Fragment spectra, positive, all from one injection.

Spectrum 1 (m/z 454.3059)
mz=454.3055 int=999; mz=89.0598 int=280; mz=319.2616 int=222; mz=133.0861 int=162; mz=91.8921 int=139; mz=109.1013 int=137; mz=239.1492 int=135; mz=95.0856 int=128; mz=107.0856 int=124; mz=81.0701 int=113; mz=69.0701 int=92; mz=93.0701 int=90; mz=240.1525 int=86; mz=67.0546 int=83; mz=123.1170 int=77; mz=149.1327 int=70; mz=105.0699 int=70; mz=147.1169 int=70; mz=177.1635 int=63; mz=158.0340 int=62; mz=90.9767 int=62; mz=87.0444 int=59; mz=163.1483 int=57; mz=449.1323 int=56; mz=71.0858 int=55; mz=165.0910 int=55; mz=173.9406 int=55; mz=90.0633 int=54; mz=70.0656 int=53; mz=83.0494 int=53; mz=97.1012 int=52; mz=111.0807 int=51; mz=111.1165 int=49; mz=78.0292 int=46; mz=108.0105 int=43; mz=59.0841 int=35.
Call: Low-mass fragments fit 163.1483 C12H19+, 149.1327 C11H17+, 147.1169 C11H15+, 133.0861 C6H13O3+, 123.1170 C9H15+, 111.1165 C8H15+, 111.0807 C7H11O+, 109.1013 C8H13+, 107.0856 C8H11+, 105.0699 C8H9+, 97.1012 C7H13+, 95.0856 C7H11+, 93.0701 C7H9+, 89.0598 C4H9O2+, 87.0444 C4H7O2+, 83.0494 C5H7O+, 81.0701 C6H9+, 71.0858 C5H11+, 70.0656 C4H8N+, 69.0701 C5H9+, 67.0546 C5H7+. Often a marker: 133.0861 (polyethylene glycol unit), 89.0598 (polyethylene glycol unit), 70.0656 (proline immonium); isomers are possible. It comes off at 6.6 min.

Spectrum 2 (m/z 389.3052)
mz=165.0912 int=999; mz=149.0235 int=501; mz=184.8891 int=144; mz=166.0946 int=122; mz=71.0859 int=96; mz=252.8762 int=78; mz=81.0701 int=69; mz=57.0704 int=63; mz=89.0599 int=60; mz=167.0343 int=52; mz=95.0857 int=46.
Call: C25H41O3+; most likely C25H40O3 as [M+H]+. No structure assigned. Class: Benzopyrans. It comes off at 6.6 min.
Peaks: m/z 57.0704 C4H9+; m/z 71.0859 C5H11+; m/z 81.0701 C6H9+; m/z 95.0857 C7H11+; m/z 149.0235 C8H5O3+; m/z 165.0912 C10H13O2+
Ranked candidates for C25H40O3 [M+H]+: CC(=O)C(C)CCCC(C)CCCC1(C)CCc2c(C)c(O)c(C)c(C)c2O1: 0.45; CCCCCCCCCCC1(C)CCc2c(C)c(OC(C)=O)c(C)c(C)c2O1: 0.04; Cc1c(C)c2c(c(C)c1O)CCC(C)(CCCC(C)CCCC(C)CC=O)O2 (in silico): 0.03; none of these: 0.48

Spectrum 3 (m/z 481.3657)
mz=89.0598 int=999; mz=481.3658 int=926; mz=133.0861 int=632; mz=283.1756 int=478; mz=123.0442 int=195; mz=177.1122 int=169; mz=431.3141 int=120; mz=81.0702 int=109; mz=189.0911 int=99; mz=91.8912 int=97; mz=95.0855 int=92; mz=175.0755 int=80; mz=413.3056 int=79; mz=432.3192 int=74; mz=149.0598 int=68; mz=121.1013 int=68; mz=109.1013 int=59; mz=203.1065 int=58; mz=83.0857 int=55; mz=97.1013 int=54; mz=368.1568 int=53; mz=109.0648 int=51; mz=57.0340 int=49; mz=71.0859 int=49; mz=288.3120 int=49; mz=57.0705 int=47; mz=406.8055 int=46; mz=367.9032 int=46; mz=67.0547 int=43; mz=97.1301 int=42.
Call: Ion formula probably C30H50NaO3+. It comes off at 6.6 min.
Peaks: m/z 57.0340 C3H5O+; m/z 57.0705 C4H9+; m/z 67.0547 C5H7+; m/z 71.0859 C5H11+; m/z 81.0702 C6H9+; m/z 83.0857 C6H11+; m/z 95.0855 C7H11+; m/z 97.1013 C7H13+; m/z 109.0648 C7H9O+; m/z 109.1013 C8H13+; m/z 123.0442 C7H7O2+; m/z 149.0598 C9H9O2+; m/z 175.0755 C11H11O2+; m/z 189.0911 C12H13O2+; m/z 203.1065 C13H15O2+; m/z 481.3658 C30H50NaO3+ (precursor)
Ranked candidates for C30H50O3 [M+Na]+: henicosyl 3-(4-hydroxyphenyl)prop-2-enoate, CCCCCCCCCCCCCCCCCCCCCOC(=O)C=Cc1ccc(O)cc1: 0.37; CC(=O)Oc1cc(C)c2c(c1C)CCC(C)(CCCC(C)CCCC(C)CCCC(C)C)O2: 0.09; none of these: 0.54

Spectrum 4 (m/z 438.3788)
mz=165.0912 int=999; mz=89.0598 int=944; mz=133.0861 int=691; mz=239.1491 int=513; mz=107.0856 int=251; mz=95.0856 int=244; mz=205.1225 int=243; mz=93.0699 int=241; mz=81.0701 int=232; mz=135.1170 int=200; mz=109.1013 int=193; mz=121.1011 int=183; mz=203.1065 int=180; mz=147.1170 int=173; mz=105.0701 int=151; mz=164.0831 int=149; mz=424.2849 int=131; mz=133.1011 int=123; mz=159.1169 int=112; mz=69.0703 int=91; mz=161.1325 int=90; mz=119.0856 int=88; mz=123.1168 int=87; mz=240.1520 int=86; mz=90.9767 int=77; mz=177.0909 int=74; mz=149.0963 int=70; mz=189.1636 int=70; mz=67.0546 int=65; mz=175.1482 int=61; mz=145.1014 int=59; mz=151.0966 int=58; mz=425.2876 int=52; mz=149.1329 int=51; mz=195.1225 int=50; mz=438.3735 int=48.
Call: Ion formula probably C23H52NO6+. It comes off at 6.6 min.
Peaks: m/z 67.0546 C5H7+; m/z 69.0703 C5H9+; m/z 81.0701 C6H9+; m/z 93.0699 C7H9+; m/z 95.0856 C7H11+; m/z 105.0701 C8H9+; m/z 107.0856 C8H11+; m/z 109.1013 C8H13+; m/z 119.0856 C9H11+; m/z 123.1168 C9H15+; m/z 133.1011 C10H13+; m/z 135.1170 C10H15+; m/z 145.1014 C11H13+; m/z 147.1170 C11H15+; m/z 149.0963 C10H13O+; m/z 149.1329 C11H17+; m/z 151.0966 C6H15O4+; m/z 159.1169 C12H15+; m/z 161.1325 C12H17+; m/z 165.0912 C10H13O2+; m/z 175.1482 C13H19+; m/z 189.1636 C14H21+; m/z 195.1225 C8H19O5+; m/z 239.1491 C10H23O6+
Ranked candidates for C23H48O6 [M+NH4]+: CCCCCCCCCCCC(C)OCCOCCOCCOCCOCCO (in silico): 0.08; 2-[2-[2-[2-(2-tridecoxyethoxy)ethoxy]ethoxy]ethoxy]ethanol, CCCCCCCCCCCCCOCCOCCOCCOCCOCCO: 0.05; none of these: 0.87

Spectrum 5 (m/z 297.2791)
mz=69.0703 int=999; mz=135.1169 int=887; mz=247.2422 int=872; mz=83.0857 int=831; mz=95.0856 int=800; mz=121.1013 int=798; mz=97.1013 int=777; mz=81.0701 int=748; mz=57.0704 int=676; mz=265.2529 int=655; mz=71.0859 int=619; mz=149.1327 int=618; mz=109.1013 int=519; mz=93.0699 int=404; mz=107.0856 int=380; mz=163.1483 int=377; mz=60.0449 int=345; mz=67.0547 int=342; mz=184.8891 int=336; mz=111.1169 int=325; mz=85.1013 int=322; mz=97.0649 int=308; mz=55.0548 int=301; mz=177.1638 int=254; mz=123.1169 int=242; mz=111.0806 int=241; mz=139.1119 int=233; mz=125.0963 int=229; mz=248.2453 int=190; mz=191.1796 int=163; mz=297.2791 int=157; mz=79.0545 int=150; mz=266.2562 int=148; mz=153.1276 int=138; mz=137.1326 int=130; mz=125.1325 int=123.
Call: A weak lead: FA 18:1 methyl ester, C19H36O2, [M+H]+. It comes off at 6.6 min.
Peaks: m/z 55.0548 C4H7+; m/z 57.0704 C4H9+; m/z 67.0547 C5H7+; m/z 69.0703 C5H9+; m/z 71.0859 C5H11+; m/z 79.0545 C6H7+; m/z 81.0701 C6H9+; m/z 83.0857 C6H11+; m/z 85.1013 C6H13+; m/z 93.0699 C7H9+; m/z 95.0856 C7H11+; m/z 97.0649 C6H9O+; m/z 97.1013 C7H13+; m/z 107.0856 C8H11+; m/z 109.1013 C8H13+; m/z 111.0806 C7H11O+; m/z 111.1169 C8H15+; m/z 123.1169 C9H15+; m/z 125.0963 C8H13O+; m/z 125.1325 C9H17+; m/z 135.1169 C10H15+; m/z 137.1326 C10H17+; m/z 139.1119 C9H15O+; m/z 149.1327 C11H17+; m/z 153.1276 C10H17O+; m/z 163.1483 C12H19+; m/z 247.2422 C18H31+; m/z 265.2529 C18H33O+; m/z 297.2791 C19H37O2+ (precursor)

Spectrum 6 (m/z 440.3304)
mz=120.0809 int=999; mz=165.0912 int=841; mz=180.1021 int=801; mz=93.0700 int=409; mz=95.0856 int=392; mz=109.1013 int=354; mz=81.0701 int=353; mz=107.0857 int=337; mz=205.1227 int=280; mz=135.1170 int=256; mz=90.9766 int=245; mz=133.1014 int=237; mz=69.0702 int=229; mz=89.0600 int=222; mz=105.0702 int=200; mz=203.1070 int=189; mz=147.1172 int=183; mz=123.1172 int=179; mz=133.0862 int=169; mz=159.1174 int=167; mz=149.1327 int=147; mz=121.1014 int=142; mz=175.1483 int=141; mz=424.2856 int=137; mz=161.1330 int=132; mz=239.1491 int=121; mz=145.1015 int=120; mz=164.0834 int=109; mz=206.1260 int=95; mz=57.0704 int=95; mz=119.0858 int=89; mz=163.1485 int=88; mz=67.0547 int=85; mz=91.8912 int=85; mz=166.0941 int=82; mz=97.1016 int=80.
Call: Low-mass fragments fit 165.0912 C10H13O2+, 163.1485 C12H19+, 161.1330 C12H17+, 159.1174 C12H15+, 149.1327 C11H17+, 147.1172 C11H15+, 145.1015 C11H13+, 135.1170 C10H15+, 133.1014 C10H13+, 133.0862 C6H13O3+, 123.1172 C9H15+, 120.0809 C8H10N+, 119.0858 C9H11+, 109.1013 C8H13+, 107.0857 C8H11+, 105.0702 C8H9+, 97.1016 C7H13+, 95.0856 C7H11+, 93.0700 C7H9+, 89.0600 C4H9O2+, 81.0701 C6H9+, 69.0702 C5H9+, 67.0547 C5H7+, 57.0704 C4H9+. Often a marker: 133.0862 (polyethylene glycol unit), 120.0809 (phenylalanine immonium), 89.0600 (polyethylene glycol unit); isomers are possible. It comes off at 6.6 min.

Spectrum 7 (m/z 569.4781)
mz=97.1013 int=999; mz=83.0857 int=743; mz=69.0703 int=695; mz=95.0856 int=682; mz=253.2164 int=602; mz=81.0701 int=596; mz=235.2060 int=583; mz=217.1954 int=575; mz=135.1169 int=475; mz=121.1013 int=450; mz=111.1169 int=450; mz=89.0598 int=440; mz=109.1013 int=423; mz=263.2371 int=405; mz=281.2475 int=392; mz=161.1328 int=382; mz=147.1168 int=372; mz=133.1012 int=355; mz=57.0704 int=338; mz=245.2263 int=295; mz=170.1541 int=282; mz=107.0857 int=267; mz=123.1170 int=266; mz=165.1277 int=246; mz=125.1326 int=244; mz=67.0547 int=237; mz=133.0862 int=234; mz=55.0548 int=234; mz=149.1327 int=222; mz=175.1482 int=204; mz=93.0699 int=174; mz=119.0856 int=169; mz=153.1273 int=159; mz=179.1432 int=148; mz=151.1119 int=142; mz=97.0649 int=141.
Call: Ion formula probably C34H65O6+. It comes off at 6.6 min.
Peaks: m/z 55.0548 C4H7+; m/z 57.0704 C4H9+; m/z 67.0547 C5H7+; m/z 69.0703 C5H9+; m/z 81.0701 C6H9+; m/z 83.0857 C6H11+; m/z 93.0699 C7H9+; m/z 95.0856 C7H11+; m/z 97.0649 C6H9O+; m/z 97.1013 C7H13+; m/z 107.0857 C8H11+; m/z 109.1013 C8H13+; m/z 111.1169 C8H15+; m/z 119.0856 C9H11+; m/z 123.1170 C9H15+; m/z 125.1326 C9H17+; m/z 133.1012 C10H13+; m/z 135.1169 C10H15+; m/z 147.1168 C11H15+; m/z 149.1327 C11H17+; m/z 151.1119 C10H15O+; m/z 153.1273 C10H17O+; m/z 161.1328 C12H17+; m/z 165.1277 C11H17O+; m/z 175.1482 C13H19+; m/z 179.1432 C12H19O+; m/z 217.1954 C16H25+; m/z 235.2060 C16H27O+; m/z 245.2263 C18H29+; m/z 253.2164 C16H29O2+; m/z 263.2371 C18H31O+; m/z 281.2475 C18H33O2+

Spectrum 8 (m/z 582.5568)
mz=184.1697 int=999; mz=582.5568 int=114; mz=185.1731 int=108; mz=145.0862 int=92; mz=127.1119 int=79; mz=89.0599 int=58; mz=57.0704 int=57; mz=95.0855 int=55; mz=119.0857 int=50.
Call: Low-mass fragments fit 145.0862 C7H13O3+, 127.1119 C8H15O+, 95.0855 C7H11+, 89.0599 C4H9O2+, 57.0704 C4H9+. Tentative formulas, best first: C35H72N3O3+ (90% of fragment height). It comes off at 6.6 min.

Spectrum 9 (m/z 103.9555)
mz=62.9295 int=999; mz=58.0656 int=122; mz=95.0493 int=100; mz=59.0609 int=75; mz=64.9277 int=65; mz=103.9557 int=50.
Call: Unassigned. It comes off at 6.7 min.

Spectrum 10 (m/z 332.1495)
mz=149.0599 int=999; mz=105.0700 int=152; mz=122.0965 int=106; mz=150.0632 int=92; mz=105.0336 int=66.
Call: [M+NH4]+ of C18H18O5; probably Diethylene glycol dibenzoate, O=C(OCCOCCOC(=O)c1ccccc1)c1ccccc1 or a near isomer. Class: Benzene and substituted derivatives. It comes off at 6.7 min.
Peaks: m/z 105.0336 C7H5O+; m/z 105.0700 C8H9+; m/z 149.0599 C9H9O2+
Ranked candidates for C18H18O5 [M+NH4]+: Diethylene glycol dibenzoate, O=C(OCCOCCOC(=O)c1ccccc1)c1ccccc1: 0.48; none of these: 0.52

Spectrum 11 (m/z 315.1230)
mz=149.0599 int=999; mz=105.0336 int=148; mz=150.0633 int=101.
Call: [M+H]+ of C18H18O5, probably Diethylene glycol dibenzoate, O=C(OCCOCCOC(=O)c1ccccc1)c1ccccc1. It comes off at 6.7 min.
Peaks: m/z 105.0336 C7H5O+ benzoyl; m/z 149.0599 C9H9O2+ (piece *CCOC(=O)c1ccccc1)
Ranked candidates for C18H18O5 [M+H]+: Diethylene glycol dibenzoate, O=C(OCCOCCOC(=O)c1ccccc1)c1ccccc1: 0.84; none of these: 0.16

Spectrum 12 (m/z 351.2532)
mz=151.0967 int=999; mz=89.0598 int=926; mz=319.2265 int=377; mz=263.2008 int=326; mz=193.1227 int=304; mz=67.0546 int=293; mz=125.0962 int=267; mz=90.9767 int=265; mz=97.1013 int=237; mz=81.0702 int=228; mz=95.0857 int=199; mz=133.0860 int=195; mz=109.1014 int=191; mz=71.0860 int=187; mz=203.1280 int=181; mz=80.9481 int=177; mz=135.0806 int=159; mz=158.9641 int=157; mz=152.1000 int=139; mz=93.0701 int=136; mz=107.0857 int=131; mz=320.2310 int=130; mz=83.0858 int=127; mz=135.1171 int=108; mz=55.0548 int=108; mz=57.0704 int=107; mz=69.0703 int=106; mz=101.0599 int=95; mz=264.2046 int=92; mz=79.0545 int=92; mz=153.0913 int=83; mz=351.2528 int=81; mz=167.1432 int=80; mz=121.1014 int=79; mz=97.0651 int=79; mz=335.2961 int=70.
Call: C21H35O4+; most likely C21H34O4 as [M+H]+. No structure assigned. It comes off at 6.7 min.
Peaks: m/z 55.0548 C4H7+; m/z 57.0704 C4H9+; m/z 67.0546 C5H7+; m/z 69.0703 C5H9+; m/z 71.0860 C5H11+; m/z 79.0545 C6H7+; m/z 81.0702 C6H9+; m/z 83.0858 C6H11+; m/z 93.0701 C7H9+; m/z 95.0857 C7H11+; m/z 97.0651 C6H9O+; m/z 97.1013 C7H13+; m/z 101.0599 C5H9O2+; m/z 107.0857 C8H11+; m/z 109.1014 C8H13+; m/z 125.0962 C8H13O+; m/z 135.0806 C9H11O+; m/z 135.1171 C10H15+; m/z 151.0967 C6H15O4+; m/z 153.0913 C9H13O2+; m/z 167.1432 C11H19O+; m/z 193.1227 C12H17O2+; m/z 203.1280 C10H19O4+; m/z 263.2008 C17H27O2+; m/z 319.2265 C20H31O3+; m/z 351.2528 C21H35O4+ (precursor)

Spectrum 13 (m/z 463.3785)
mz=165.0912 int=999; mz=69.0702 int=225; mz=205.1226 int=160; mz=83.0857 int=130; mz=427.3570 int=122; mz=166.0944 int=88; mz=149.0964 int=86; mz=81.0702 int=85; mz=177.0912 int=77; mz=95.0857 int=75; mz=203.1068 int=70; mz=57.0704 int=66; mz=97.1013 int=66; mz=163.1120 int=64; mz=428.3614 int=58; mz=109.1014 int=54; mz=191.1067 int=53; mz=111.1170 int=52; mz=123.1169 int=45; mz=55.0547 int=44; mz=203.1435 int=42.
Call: Tentatively Cc1c(C)c2c(c(C)c1O)CCC(C)(CCCC(C)CCCC(C)(O)CCCC(C)(C)O)O2 or a related isomer (C29H50O4, [M+H]+). Class: Prenol lipids. It comes off at 6.7 min.
Peaks: m/z 55.0547 C4H7+; m/z 57.0704 C4H9+; m/z 69.0702 C5H9+; m/z 81.0702 C6H9+; m/z 83.0857 C6H11+; m/z 95.0857 C7H11+; m/z 97.1013 C7H13+; m/z 109.1014 C8H13+; m/z 111.1170 C8H15+; m/z 123.1169 C9H15+; m/z 149.0964 C10H13O+; m/z 163.1120 C11H15O+; m/z 165.0912 C10H13O2+; m/z 177.0912 C11H13O2+; m/z 191.1067 C12H15O2+; m/z 203.1068 C13H15O2+; m/z 203.1435 C14H19O+; m/z 205.1226 C13H17O2+; m/z 427.3570 C29H47O2+
Ranked candidates for C29H50O4 [M+H]+: Cc1c(C)c2c(c(C)c1O)CCC(C)(CCCC(C)CCCC(C)(O)CCCC(C)(C)O)O2: 0.15; Cc1c(C)c2c(c(C)c1O)CCC(C)(CCCC(C)CC(O)CC(C)CCCC(C)(C)O)O2: 0.05; none of these: 0.80

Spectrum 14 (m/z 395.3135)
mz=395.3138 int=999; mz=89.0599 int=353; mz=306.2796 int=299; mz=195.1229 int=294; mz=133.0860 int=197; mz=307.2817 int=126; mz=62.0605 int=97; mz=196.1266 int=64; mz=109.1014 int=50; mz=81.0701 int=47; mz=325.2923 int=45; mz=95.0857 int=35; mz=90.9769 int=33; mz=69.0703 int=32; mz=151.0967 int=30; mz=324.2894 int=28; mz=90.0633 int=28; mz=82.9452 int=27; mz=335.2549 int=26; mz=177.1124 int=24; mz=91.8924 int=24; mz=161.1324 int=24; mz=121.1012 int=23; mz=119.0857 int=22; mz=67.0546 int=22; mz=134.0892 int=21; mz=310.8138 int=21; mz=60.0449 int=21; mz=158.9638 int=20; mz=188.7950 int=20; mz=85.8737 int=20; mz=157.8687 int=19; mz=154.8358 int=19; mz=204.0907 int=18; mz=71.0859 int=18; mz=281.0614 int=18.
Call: C22H44NaO4+; most likely C22H44O4 as [M+Na]+. No structure assigned. It comes off at 6.7 min.

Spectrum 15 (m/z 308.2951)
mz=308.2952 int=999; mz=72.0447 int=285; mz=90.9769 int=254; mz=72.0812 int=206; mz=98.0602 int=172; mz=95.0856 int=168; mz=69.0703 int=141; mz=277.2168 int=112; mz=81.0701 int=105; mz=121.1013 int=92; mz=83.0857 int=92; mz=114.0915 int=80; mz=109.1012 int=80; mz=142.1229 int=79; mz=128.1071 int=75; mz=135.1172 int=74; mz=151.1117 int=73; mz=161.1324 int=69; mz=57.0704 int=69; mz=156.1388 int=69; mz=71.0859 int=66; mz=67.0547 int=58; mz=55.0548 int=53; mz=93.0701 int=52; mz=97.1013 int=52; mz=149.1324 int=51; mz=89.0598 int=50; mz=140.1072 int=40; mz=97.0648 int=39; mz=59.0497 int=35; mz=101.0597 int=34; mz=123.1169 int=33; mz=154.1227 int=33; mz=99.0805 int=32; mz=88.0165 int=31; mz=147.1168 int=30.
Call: C20H38NO+; most likely C20H37NO as [M+H]+. No structure assigned. It comes off at 6.7 min.
Peaks: m/z 55.0548 C4H7+; m/z 57.0704 C4H9+; m/z 59.0497 C3H7O+; m/z 67.0547 C5H7+; m/z 69.0703 C5H9+; m/z 71.0859 C5H11+; m/z 72.0447 C3H6NO+; m/z 72.0812 C4H10N+; m/z 81.0701 C6H9+; m/z 83.0857 C6H11+; m/z 93.0701 C7H9+; m/z 95.0856 C7H11+; m/z 97.0648 C6H9O+; m/z 97.1013 C7H13+; m/z 98.0602 C5H8NO+; m/z 99.0805 C6H11O+; m/z 109.1012 C8H13+; m/z 114.0915 C6H12NO+; m/z 123.1169 C9H15+; m/z 128.1071 C7H14NO+; m/z 135.1172 C10H15+; m/z 140.1072 C8H14NO+; m/z 142.1229 C8H16NO+; m/z 147.1168 C11H15+; m/z 149.1324 C11H17+; m/z 151.1117 C10H15O+; m/z 154.1227 C9H16NO+; m/z 156.1388 C9H18NO+; m/z 161.1324 C12H17+; m/z 308.2952 C20H38NO+ (precursor)

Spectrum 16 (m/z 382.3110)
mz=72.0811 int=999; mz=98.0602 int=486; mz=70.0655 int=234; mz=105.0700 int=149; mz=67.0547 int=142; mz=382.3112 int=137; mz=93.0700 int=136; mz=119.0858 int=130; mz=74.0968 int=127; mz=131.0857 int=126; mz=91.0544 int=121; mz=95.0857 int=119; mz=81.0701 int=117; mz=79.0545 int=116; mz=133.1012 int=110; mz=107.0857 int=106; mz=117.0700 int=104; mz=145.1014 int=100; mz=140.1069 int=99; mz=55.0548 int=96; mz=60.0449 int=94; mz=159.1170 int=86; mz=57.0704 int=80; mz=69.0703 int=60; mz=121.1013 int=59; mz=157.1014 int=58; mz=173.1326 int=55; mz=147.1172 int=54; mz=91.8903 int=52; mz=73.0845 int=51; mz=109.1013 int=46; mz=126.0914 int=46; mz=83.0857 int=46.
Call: A weak lead: FA 22:6 amide of pyrrolidine, C26H39NO, [M+H]+. It comes off at 6.7 min.
Peaks: m/z 55.0548 C4H7+; m/z 57.0704 C4H9+; m/z 60.0449 C2H6NO+; m/z 67.0547 C5H7+; m/z 69.0703 C5H9+; m/z 70.0655 C4H8N+; m/z 72.0811 C4H10N+; m/z 74.0968 C4H12N+; m/z 79.0545 C6H7+; m/z 81.0701 C6H9+; m/z 83.0857 C6H11+; m/z 91.0544 C7H7+; m/z 93.0700 C7H9+; m/z 95.0857 C7H11+; m/z 98.0602 C5H8NO+; m/z 105.0700 C8H9+; m/z 107.0857 C8H11+; m/z 109.1013 C8H13+; m/z 117.0700 C9H9+; m/z 119.0858 C9H11+; m/z 126.0914 C7H12NO+; m/z 131.0857 C10H11+; m/z 133.1012 C10H13+; m/z 140.1069 C8H14NO+; m/z 145.1014 C11H13+; m/z 147.1172 C11H15+; m/z 157.1014 C12H13+; m/z 159.1170 C12H15+; m/z 173.1326 C13H17+; m/z 382.3112 C26H40NO+ (precursor)

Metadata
Species: Mus musculus
Instrument: Q Exactive
Study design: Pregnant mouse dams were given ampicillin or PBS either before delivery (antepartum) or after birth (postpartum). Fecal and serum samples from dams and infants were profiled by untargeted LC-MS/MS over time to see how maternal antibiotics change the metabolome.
Material: feces
Method: C18 positive mode DDA Q Exactive
Title: Maternal Infant Mouse Antibiotics
